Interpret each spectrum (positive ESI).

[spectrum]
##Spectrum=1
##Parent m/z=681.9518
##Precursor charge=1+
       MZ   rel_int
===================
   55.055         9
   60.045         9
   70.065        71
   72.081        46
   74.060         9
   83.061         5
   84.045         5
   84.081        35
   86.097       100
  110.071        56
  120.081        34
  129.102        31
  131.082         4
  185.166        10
Fragments with one fitting formula: 129.102 C6H13N2O+, 120.081 C8H10N+, 110.071 C5H8N3+, 86.097 C5H12N+, 84.081 C5H10N+, 74.060 C3H8NO+, 72.081 C4H10N+, 70.065 C4H8N+, 60.045 C2H6NO+. No formula scored well. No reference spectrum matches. tR 4.4 min.

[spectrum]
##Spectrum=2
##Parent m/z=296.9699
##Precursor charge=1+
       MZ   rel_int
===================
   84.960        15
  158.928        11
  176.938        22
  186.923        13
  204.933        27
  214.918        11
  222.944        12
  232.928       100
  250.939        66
Likely inorganic or metal-containing ion. tR 4.4 min.

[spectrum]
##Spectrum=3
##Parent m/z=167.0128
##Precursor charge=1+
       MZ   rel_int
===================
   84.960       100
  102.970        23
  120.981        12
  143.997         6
Likely inorganic or metal-containing ion. tR 4.5 min.

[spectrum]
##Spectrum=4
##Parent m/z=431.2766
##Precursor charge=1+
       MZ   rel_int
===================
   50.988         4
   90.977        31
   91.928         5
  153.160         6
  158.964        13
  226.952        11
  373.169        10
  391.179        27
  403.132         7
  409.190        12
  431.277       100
Ion formula probably C24H40NaO5+. A better scan would help confirm this. Some main peaks are unassigned, so the spectrum may be mixed. tR 4.5 min.

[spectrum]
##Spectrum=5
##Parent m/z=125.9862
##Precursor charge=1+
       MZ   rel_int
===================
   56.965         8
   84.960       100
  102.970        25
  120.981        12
Likely calcium adduct ion: CaC3H4NO2+. tR 4.5 min.

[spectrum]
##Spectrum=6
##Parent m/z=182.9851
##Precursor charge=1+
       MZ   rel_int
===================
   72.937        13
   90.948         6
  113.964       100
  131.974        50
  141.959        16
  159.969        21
Likely inorganic or metal-containing ion. tR 4.6 min.

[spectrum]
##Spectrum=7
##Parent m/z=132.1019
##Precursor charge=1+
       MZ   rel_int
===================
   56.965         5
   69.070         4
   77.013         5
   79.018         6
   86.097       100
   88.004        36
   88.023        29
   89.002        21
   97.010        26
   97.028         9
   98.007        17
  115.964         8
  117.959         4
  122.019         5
C6H14NO2+; most likely C6H13NO2 as [M+H]+. No structure assigned. Some main peaks are unassigned, so the spectrum may be mixed. tR 4.7 min.

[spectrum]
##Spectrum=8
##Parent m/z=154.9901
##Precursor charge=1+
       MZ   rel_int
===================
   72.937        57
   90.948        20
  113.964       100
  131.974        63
Likely inorganic or metal-containing ion. tR 4.7 min.
